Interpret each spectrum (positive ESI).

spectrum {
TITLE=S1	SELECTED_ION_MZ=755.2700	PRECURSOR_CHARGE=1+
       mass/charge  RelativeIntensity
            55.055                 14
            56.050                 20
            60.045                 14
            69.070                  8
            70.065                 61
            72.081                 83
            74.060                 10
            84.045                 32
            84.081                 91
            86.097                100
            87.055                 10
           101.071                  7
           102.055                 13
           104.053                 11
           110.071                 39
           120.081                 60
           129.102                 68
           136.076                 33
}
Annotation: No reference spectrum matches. No confident formula. By mass alone: 136.076 C8H10NO+, 129.102 C6H13N2O+, 120.081 C8H10N+, 110.071 C5H8N3+, 102.055 C4H8NO2+, 101.071 C4H9N2O+, 87.055 C3H7N2O+, 86.097 C5H12N+, 84.081 C5H10N+, 84.045 C4H6NO+, 74.060 C3H8NO+, 72.081 C4H10N+, 70.065 C4H8N+, 69.070 C5H9+, 60.045 C2H6NO+, 56.050 C3H6N+, 55.055 C4H7+. Observed at 4.2 min.

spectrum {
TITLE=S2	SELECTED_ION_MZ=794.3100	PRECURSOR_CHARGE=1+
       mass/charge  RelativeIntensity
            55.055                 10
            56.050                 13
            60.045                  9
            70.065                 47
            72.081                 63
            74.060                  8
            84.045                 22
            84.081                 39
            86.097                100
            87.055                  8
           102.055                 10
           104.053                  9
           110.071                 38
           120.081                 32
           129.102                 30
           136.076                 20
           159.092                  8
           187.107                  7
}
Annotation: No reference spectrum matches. No confident formula. By mass alone: 159.092 C10H11N2+, 136.076 C8H10NO+, 129.102 C6H13N2O+, 120.081 C8H10N+, 110.071 C5H8N3+, 102.055 C4H8NO2+, 87.055 C3H7N2O+, 86.097 C5H12N+, 84.081 C5H10N+, 84.045 C4H6NO+, 74.060 C3H8NO+, 72.081 C4H10N+, 70.065 C4H8N+, 60.045 C2H6NO+, 56.050 C3H6N+, 55.055 C4H7+. Observed at 4.4 min.

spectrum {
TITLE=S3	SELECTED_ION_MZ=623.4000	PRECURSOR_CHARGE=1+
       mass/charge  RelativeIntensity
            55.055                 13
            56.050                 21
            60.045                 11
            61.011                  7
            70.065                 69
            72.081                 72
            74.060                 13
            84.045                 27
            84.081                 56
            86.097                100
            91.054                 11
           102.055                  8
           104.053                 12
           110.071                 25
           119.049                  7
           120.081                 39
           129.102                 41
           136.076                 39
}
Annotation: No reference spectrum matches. Tentative formulas, best first: C32H55N4O8+ (score 0.14, explains 94%). By mass alone: 136.076 C8H10NO+, 129.102 C6H13N2O+, 120.081 C8H10N+, 110.071 C5H8N3+, 102.055 C4H8NO2+, 91.054 C7H7+, 86.097 C5H12N+, 84.081 C5H10N+, 84.045 C4H6NO+, 74.060 C3H8NO+, 72.081 C4H10N+, 70.065 C4H8N+, 60.045 C2H6NO+, 56.050 C3H6N+, 55.055 C4H7+. Observed at 4.3 min.

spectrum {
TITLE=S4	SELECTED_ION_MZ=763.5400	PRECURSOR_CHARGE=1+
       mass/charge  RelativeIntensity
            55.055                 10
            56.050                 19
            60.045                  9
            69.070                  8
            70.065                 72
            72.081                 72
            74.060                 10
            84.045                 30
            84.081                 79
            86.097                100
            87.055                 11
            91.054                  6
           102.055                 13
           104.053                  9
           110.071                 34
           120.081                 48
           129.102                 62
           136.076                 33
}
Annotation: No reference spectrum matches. No confident formula. By mass alone: 136.076 C8H10NO+, 129.102 C6H13N2O+, 120.081 C8H10N+, 110.071 C5H8N3+, 102.055 C4H8NO2+, 91.054 C7H7+, 87.055 C3H7N2O+, 86.097 C5H12N+, 84.081 C5H10N+, 84.045 C4H6NO+, 74.060 C3H8NO+, 72.081 C4H10N+, 70.065 C4H8N+, 69.070 C5H9+, 60.045 C2H6NO+, 56.050 C3H6N+, 55.055 C4H7+. Observed at 4.3 min.

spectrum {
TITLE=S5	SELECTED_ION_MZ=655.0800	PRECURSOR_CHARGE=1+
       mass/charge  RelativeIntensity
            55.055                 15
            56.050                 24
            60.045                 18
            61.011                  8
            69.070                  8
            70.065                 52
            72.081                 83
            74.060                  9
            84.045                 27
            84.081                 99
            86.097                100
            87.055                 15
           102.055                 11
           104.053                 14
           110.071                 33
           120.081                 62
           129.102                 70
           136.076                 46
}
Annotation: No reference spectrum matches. No confident formula. By mass alone: 136.076 C8H10NO+, 129.102 C6H13N2O+, 120.081 C8H10N+, 110.071 C5H8N3+, 102.055 C4H8NO2+, 87.055 C3H7N2O+, 86.097 C5H12N+, 84.081 C5H10N+, 84.045 C4H6NO+, 74.060 C3H8NO+, 72.081 C4H10N+, 70.065 C4H8N+, 69.070 C5H9+, 60.045 C2H6NO+, 56.050 C3H6N+, 55.055 C4H7+. Observed at 4.2 min.

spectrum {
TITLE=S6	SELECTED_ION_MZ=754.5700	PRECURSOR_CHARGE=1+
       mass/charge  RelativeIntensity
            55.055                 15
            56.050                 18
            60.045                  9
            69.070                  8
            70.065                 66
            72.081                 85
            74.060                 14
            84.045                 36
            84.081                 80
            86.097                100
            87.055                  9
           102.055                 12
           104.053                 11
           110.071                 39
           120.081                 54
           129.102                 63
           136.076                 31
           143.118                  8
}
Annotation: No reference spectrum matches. No confident formula. By mass alone: 143.118 C7H15N2O+, 136.076 C8H10NO+, 129.102 C6H13N2O+, 120.081 C8H10N+, 110.071 C5H8N3+, 102.055 C4H8NO2+, 87.055 C3H7N2O+, 86.097 C5H12N+, 84.081 C5H10N+, 84.045 C4H6NO+, 74.060 C3H8NO+, 72.081 C4H10N+, 70.065 C4H8N+, 69.070 C5H9+, 60.045 C2H6NO+, 56.050 C3H6N+, 55.055 C4H7+. Observed at 4.2 min.

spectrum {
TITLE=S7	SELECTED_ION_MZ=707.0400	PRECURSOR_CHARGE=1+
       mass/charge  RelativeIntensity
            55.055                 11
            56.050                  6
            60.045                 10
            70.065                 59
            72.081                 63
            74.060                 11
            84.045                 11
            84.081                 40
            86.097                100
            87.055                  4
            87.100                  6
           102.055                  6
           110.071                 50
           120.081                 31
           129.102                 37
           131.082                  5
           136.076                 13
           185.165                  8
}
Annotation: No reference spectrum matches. No confident formula. By mass alone: 136.076 C8H10NO+, 129.102 C6H13N2O+, 120.081 C8H10N+, 110.071 C5H8N3+, 102.055 C4H8NO2+, 86.097 C5H12N+, 84.081 C5H10N+, 84.045 C4H6NO+, 74.060 C3H8NO+, 72.081 C4H10N+, 70.065 C4H8N+, 60.045 C2H6NO+, 56.050 C3H6N+, 55.055 C4H7+. Observed at 4.4 min.

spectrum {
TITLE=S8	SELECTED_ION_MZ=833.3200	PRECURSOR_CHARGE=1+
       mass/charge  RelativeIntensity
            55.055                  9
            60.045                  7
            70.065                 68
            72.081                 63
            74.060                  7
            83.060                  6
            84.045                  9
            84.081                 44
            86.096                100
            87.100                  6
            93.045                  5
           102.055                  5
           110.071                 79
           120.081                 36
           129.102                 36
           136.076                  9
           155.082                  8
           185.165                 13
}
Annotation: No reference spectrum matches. No confident formula. By mass alone: 155.082 C7H11N2O2+, 136.076 C8H10NO+, 129.102 C6H13N2O+, 120.081 C8H10N+, 110.071 C5H8N3+, 102.055 C4H8NO2+, 86.096 C5H12N+, 84.081 C5H10N+, 84.045 C4H6NO+, 83.060 C4H7N2+, 74.060 C3H8NO+, 72.081 C4H10N+, 70.065 C4H8N+, 60.045 C2H6NO+, 55.055 C4H7+. Observed at 4.3 min.

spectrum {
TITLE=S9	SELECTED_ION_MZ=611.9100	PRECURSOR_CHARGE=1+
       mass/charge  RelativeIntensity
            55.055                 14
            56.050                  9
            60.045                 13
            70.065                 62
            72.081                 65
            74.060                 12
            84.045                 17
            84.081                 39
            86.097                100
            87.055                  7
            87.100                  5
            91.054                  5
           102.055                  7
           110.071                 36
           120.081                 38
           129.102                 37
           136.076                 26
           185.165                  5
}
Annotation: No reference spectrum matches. No confident formula. By mass alone: 136.076 C8H10NO+, 129.102 C6H13N2O+, 120.081 C8H10N+, 110.071 C5H8N3+, 102.055 C4H8NO2+, 87.055 C3H7N2O+, 86.097 C5H12N+, 84.081 C5H10N+, 84.045 C4H6NO+, 74.060 C3H8NO+, 72.081 C4H10N+, 70.065 C4H8N+, 60.045 C2H6NO+, 56.050 C3H6N+, 55.055 C4H7+. Observed at 4.4 min.

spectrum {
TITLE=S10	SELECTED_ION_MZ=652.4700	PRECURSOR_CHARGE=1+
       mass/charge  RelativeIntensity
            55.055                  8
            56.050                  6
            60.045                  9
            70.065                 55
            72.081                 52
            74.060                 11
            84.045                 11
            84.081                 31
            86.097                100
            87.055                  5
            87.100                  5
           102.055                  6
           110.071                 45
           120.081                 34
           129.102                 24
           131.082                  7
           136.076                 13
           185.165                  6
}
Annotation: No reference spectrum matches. No confident formula. By mass alone: 136.076 C8H10NO+, 131.082 C5H11N2O2+, 129.102 C6H13N2O+, 120.081 C8H10N+, 110.071 C5H8N3+, 102.055 C4H8NO2+, 87.055 C3H7N2O+, 86.097 C5H12N+, 84.081 C5H10N+, 84.045 C4H6NO+, 74.060 C3H8NO+, 72.081 C4H10N+, 70.065 C4H8N+, 60.045 C2H6NO+, 56.050 C3H6N+, 55.055 C4H7+. Observed at 4.4 min.

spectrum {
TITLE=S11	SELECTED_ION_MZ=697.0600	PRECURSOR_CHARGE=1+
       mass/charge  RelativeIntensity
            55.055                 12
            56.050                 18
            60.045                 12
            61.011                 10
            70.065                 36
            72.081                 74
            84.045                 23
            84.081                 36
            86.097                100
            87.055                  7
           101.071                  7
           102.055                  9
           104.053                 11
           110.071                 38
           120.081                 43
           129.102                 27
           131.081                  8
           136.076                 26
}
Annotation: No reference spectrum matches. No confident formula. By mass alone: 136.076 C8H10NO+, 131.081 C5H11N2O2+, 129.102 C6H13N2O+, 120.081 C8H10N+, 110.071 C5H8N3+, 102.055 C4H8NO2+, 101.071 C4H9N2O+, 87.055 C3H7N2O+, 86.097 C5H12N+, 84.081 C5H10N+, 84.045 C4H6NO+, 72.081 C4H10N+, 70.065 C4H8N+, 60.045 C2H6NO+, 56.050 C3H6N+, 55.055 C4H7+. Observed at 4.6 min.

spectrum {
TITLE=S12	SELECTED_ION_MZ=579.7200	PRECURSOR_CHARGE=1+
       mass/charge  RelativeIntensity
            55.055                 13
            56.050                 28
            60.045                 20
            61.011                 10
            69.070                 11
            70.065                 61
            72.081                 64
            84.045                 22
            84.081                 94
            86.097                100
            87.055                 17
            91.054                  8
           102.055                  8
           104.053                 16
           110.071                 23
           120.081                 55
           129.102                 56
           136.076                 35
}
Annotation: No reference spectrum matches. No confident formula. By mass alone: 136.076 C8H10NO+, 129.102 C6H13N2O+, 120.081 C8H10N+, 110.071 C5H8N3+, 102.055 C4H8NO2+, 91.054 C7H7+, 87.055 C3H7N2O+, 86.097 C5H12N+, 84.081 C5H10N+, 84.045 C4H6NO+, 72.081 C4H10N+, 70.065 C4H8N+, 69.070 C5H9+, 60.045 C2H6NO+, 56.050 C3H6N+, 55.055 C4H7+. Observed at 4.2 min.

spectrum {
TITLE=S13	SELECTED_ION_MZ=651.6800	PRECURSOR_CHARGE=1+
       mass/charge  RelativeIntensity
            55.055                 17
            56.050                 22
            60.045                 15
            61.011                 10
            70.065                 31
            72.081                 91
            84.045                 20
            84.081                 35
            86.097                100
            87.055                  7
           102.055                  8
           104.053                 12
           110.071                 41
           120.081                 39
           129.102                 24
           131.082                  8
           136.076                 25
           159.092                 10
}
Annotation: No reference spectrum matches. No confident formula. By mass alone: 159.092 C10H11N2+, 136.076 C8H10NO+, 131.082 C5H11N2O2+, 129.102 C6H13N2O+, 120.081 C8H10N+, 110.071 C5H8N3+, 102.055 C4H8NO2+, 87.055 C3H7N2O+, 86.097 C5H12N+, 84.081 C5H10N+, 84.045 C4H6NO+, 72.081 C4H10N+, 70.065 C4H8N+, 60.045 C2H6NO+, 56.050 C3H6N+, 55.055 C4H7+. Observed at 4.6 min.

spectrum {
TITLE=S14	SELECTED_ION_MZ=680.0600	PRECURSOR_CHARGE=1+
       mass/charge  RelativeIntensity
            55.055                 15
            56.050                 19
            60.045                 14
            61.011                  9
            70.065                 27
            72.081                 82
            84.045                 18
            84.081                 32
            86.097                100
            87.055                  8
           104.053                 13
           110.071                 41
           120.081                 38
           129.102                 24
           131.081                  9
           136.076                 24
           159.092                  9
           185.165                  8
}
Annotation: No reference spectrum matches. No confident formula. By mass alone: 159.092 C10H11N2+, 136.076 C8H10NO+, 131.081 C5H11N2O2+, 129.102 C6H13N2O+, 120.081 C8H10N+, 110.071 C5H8N3+, 87.055 C3H7N2O+, 86.097 C5H12N+, 84.081 C5H10N+, 84.045 C4H6NO+, 72.081 C4H10N+, 70.065 C4H8N+, 60.045 C2H6NO+, 56.050 C3H6N+, 55.055 C4H7+. Observed at 4.7 min.

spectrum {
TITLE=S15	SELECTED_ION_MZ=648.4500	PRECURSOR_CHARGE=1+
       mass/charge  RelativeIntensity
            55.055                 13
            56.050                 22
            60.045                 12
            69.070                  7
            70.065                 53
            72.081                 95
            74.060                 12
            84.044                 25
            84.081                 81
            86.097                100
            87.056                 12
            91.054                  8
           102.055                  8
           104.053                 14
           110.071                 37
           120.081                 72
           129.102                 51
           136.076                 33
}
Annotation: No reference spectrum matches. No confident formula. By mass alone: 136.076 C8H10NO+, 129.102 C6H13N2O+, 120.081 C8H10N+, 110.071 C5H8N3+, 102.055 C4H8NO2+, 91.054 C7H7+, 87.056 C3H7N2O+, 86.097 C5H12N+, 84.081 C5H10N+, 84.044 C4H6NO+, 74.060 C3H8NO+, 72.081 C4H10N+, 70.065 C4H8N+, 69.070 C5H9+, 60.045 C2H6NO+, 56.050 C3H6N+, 55.055 C4H7+. Observed at 4.3 min.

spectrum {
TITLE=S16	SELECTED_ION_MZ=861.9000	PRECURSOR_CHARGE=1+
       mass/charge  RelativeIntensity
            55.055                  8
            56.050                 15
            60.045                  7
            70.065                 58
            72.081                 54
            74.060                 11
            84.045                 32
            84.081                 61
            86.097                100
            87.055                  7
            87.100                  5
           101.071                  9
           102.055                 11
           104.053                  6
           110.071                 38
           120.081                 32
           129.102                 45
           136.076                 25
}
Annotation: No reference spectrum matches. No confident formula. By mass alone: 136.076 C8H10NO+, 129.102 C6H13N2O+, 120.081 C8H10N+, 110.071 C5H8N3+, 102.055 C4H8NO2+, 101.071 C4H9N2O+, 87.055 C3H7N2O+, 86.097 C5H12N+, 84.081 C5H10N+, 84.045 C4H6NO+, 74.060 C3H8NO+, 72.081 C4H10N+, 70.065 C4H8N+, 60.045 C2H6NO+, 56.050 C3H6N+, 55.055 C4H7+. Observed at 4.4 min.

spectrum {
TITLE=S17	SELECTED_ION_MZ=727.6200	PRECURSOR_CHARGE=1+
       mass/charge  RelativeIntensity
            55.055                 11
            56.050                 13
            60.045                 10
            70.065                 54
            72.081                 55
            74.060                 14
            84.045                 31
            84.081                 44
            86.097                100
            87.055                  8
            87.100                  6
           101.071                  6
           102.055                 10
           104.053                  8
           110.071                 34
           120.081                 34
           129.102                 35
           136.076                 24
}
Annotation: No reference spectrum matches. Tentative formulas, best first: C42H83N2O7+ (score 0.49, explains 86%). By mass alone: 136.076 C8H10NO+, 129.102 C6H13N2O+, 120.081 C8H10N+, 110.071 C5H8N3+, 102.055 C4H8NO2+, 101.071 C4H9N2O+, 87.055 C3H7N2O+, 86.097 C5H12N+, 84.081 C5H10N+, 84.045 C4H6NO+, 74.060 C3H8NO+, 72.081 C4H10N+, 70.065 C4H8N+, 60.045 C2H6NO+, 56.050 C3H6N+, 55.055 C4H7+. Observed at 4.5 min.

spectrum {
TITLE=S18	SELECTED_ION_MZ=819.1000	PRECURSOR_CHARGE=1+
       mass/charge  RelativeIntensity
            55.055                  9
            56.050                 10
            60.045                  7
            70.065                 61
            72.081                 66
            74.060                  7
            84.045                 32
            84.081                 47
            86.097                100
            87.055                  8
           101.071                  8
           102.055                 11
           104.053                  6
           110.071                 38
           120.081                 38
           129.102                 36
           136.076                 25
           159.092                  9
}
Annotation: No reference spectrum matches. No confident formula. By mass alone: 159.092 C10H11N2+, 136.076 C8H10NO+, 129.102 C6H13N2O+, 120.081 C8H10N+, 110.071 C5H8N3+, 102.055 C4H8NO2+, 101.071 C4H9N2O+, 87.055 C3H7N2O+, 86.097 C5H12N+, 84.081 C5H10N+, 84.045 C4H6NO+, 74.060 C3H8NO+, 72.081 C4H10N+, 70.065 C4H8N+, 60.045 C2H6NO+, 56.050 C3H6N+, 55.055 C4H7+. Observed at 4.5 min.

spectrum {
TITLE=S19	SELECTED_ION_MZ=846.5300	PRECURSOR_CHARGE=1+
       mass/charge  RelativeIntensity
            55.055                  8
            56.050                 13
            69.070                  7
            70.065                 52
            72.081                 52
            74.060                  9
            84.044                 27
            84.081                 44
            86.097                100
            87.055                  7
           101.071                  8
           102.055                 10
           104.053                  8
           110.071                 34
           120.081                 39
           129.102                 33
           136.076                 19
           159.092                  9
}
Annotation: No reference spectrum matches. No confident formula. By mass alone: 159.092 C10H11N2+, 136.076 C8H10NO+, 129.102 C6H13N2O+, 120.081 C8H10N+, 110.071 C5H8N3+, 102.055 C4H8NO2+, 101.071 C4H9N2O+, 87.055 C3H7N2O+, 86.097 C5H12N+, 84.081 C5H10N+, 84.044 C4H6NO+, 74.060 C3H8NO+, 72.081 C4H10N+, 70.065 C4H8N+, 69.070 C5H9+, 56.050 C3H6N+, 55.055 C4H7+. Observed at 4.6 min.

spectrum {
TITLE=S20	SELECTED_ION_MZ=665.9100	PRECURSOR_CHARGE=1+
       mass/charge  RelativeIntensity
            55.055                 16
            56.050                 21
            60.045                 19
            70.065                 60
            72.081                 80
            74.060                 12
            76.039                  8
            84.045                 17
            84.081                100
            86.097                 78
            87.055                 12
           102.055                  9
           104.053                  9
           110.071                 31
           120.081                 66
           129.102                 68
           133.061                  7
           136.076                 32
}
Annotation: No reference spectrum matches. No confident formula. By mass alone: 136.076 C8H10NO+, 129.102 C6H13N2O+, 120.081 C8H10N+, 110.071 C5H8N3+, 102.055 C4H8NO2+, 87.055 C3H7N2O+, 86.097 C5H12N+, 84.081 C5H10N+, 84.045 C4H6NO+, 76.039 C2H6NO2+, 74.060 C3H8NO+, 72.081 C4H10N+, 70.065 C4H8N+, 60.045 C2H6NO+, 56.050 C3H6N+, 55.055 C4H7+. Observed at 4.2 min.

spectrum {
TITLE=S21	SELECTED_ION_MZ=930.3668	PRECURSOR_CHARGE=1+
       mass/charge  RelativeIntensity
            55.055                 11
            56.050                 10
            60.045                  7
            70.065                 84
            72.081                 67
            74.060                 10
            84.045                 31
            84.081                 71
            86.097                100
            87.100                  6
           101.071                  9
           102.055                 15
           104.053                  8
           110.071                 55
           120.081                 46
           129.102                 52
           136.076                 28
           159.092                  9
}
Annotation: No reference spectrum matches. No confident formula. By mass alone: 159.092 C10H11N2+, 136.076 C8H10NO+, 129.102 C6H13N2O+, 120.081 C8H10N+, 110.071 C5H8N3+, 102.055 C4H8NO2+, 101.071 C4H9N2O+, 86.097 C5H12N+, 84.081 C5H10N+, 84.045 C4H6NO+, 74.060 C3H8NO+, 72.081 C4H10N+, 70.065 C4H8N+, 60.045 C2H6NO+, 56.050 C3H6N+, 55.055 C4H7+. Observed at 4.2 min.

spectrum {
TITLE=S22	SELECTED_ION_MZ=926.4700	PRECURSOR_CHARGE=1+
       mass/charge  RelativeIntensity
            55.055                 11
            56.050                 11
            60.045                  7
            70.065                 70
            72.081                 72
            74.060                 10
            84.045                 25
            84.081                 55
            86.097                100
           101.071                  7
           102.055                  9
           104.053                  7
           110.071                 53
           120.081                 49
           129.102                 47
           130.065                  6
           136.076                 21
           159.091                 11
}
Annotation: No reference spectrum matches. No confident formula. By mass alone: 159.091 C10H11N2+, 136.076 C8H10NO+, 130.065 C9H8N+, 129.102 C6H13N2O+, 120.081 C8H10N+, 110.071 C5H8N3+, 102.055 C4H8NO2+, 101.071 C4H9N2O+, 86.097 C5H12N+, 84.081 C5H10N+, 84.045 C4H6NO+, 74.060 C3H8NO+, 72.081 C4H10N+, 70.065 C4H8N+, 60.045 C2H6NO+, 56.050 C3H6N+, 55.055 C4H7+. Observed at 4.5 min.

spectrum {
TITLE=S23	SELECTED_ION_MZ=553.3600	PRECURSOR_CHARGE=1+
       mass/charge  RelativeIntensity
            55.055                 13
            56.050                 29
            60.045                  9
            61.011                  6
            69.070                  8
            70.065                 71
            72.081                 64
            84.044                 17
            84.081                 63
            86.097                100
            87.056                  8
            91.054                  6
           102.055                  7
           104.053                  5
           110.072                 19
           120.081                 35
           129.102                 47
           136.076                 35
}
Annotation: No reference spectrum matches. Tentative formulas, best first: C28H49N4O7+ (score 0.25, explains 91%); C26H54N2O8P+ (score 0.11, explains 86%). By mass alone: 136.076 C8H10NO+, 129.102 C6H13N2O+, 120.081 C8H10N+, 110.072 C5H8N3+, 102.055 C4H8NO2+, 91.054 C7H7+, 87.056 C3H7N2O+, 86.097 C5H12N+, 84.081 C5H10N+, 84.044 C4H6NO+, 72.081 C4H10N+, 70.065 C4H8N+, 69.070 C5H9+, 60.045 C2H6NO+, 56.050 C3H6N+, 55.055 C4H7+. Observed at 4.3 min.

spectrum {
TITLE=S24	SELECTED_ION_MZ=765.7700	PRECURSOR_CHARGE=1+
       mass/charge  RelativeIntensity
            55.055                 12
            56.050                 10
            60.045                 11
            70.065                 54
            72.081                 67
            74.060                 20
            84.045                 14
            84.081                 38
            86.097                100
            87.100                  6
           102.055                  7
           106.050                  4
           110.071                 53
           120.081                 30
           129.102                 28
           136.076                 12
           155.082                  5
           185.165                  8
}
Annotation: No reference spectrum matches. No confident formula. By mass alone: 155.082 C7H11N2O2+, 136.076 C8H10NO+, 129.102 C6H13N2O+, 120.081 C8H10N+, 110.071 C5H8N3+, 102.055 C4H8NO2+, 86.097 C5H12N+, 84.081 C5H10N+, 84.045 C4H6NO+, 74.060 C3H8NO+, 72.081 C4H10N+, 70.065 C4H8N+, 60.045 C2H6NO+, 56.050 C3H6N+, 55.055 C4H7+. Observed at 4.4 min.

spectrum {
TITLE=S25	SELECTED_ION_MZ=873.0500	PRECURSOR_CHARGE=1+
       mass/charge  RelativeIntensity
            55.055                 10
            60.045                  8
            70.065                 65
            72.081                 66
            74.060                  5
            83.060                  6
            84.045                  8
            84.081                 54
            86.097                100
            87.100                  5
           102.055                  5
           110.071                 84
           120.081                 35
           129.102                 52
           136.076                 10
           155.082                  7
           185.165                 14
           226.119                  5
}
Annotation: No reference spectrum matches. No confident formula. By mass alone: 155.082 C7H11N2O2+, 136.076 C8H10NO+, 129.102 C6H13N2O+, 120.081 C8H10N+, 110.071 C5H8N3+, 102.055 C4H8NO2+, 86.097 C5H12N+, 84.081 C5H10N+, 84.045 C4H6NO+, 83.060 C4H7N2+, 74.060 C3H8NO+, 72.081 C4H10N+, 70.065 C4H8N+, 60.045 C2H6NO+, 55.055 C4H7+. Observed at 4.4 min.

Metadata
Source: Mus musculus
Instrument: Q Exactive
Study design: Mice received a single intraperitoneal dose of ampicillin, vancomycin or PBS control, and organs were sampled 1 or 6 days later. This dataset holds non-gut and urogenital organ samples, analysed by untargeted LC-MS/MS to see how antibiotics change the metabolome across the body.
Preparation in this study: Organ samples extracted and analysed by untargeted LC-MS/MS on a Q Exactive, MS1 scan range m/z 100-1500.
Sex: female
Material: spleen
Title: ABX 3D Mouse Plates 22-28
